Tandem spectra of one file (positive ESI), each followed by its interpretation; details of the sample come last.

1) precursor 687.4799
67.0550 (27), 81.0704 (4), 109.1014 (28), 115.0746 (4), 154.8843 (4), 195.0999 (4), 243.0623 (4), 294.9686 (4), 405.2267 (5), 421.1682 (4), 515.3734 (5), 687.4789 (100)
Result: Small ions: 109.1014 C8H13+, 81.0704 C6H9+, 67.0550 C5H7+. Elutes at 9.9 min.

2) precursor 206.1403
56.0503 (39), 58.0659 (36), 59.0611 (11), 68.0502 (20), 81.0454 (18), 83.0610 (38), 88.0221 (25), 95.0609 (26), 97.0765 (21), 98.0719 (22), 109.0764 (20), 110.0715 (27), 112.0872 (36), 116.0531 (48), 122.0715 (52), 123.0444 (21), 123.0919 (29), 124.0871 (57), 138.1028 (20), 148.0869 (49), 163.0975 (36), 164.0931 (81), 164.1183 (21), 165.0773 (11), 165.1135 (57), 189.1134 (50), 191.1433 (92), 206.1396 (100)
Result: The ion is C10H16N5+. Elutes at 9.9 min.
Peak assignments: m/z 206.1396 C10H16N5+ (precursor); m/z 189.1134 C10H13N4+; m/z 165.1135 C8H13N4+; m/z 164.1183 C9H14N3+; m/z 164.0931 C7H10N5+; m/z 163.0975 C8H11N4+; m/z 148.0869 C8H10N3+; m/z 138.1028 C7H12N3+; m/z 124.0871 C6H10N3+; m/z 123.0919 C7H11N2+; m/z 122.0715 C6H8N3+; m/z 112.0872 C5H10N3+; m/z 110.0715 C5H8N3+; m/z 109.0764 C6H9N2+; m/z 98.0719 C4H8N3+; m/z 97.0765 C5H9N2+; m/z 95.0609 C5H7N2+; m/z 83.0610 C4H7N2+; m/z 81.0454 C4H5N2+; m/z 68.0502 C4H6N+; m/z 59.0611 C2H7N2+; m/z 58.0659 C3H8N+; m/z 56.0503 C3H6N+

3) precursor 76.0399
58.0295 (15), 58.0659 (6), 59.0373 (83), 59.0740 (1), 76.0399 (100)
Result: Tentative composition C2H6NO2+. Elutes at 9.9 min.
Peak assignments: m/z 76.0399 C2H6NO2+ (precursor); m/z 58.0295 C2H4NO+
Chance of each structure for C2H5NO2 [M+H]+: N,N-dihydroxyethenamine, C=CN(O)O: 11%; Glycine, NCC(=O)O: 8%; Nitroethane, CC[N+](=O)[O-]: 6%; 2-hydroxyacetamide, NC(=O)CO: 5%; Acetohydroxamic acid, CC(=O)NO: 4%; none of these: 66%

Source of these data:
MS platform: Q Exactive
Method: polar C18, positive mode, Q Exactive
Run type: pooled QC
Dataset: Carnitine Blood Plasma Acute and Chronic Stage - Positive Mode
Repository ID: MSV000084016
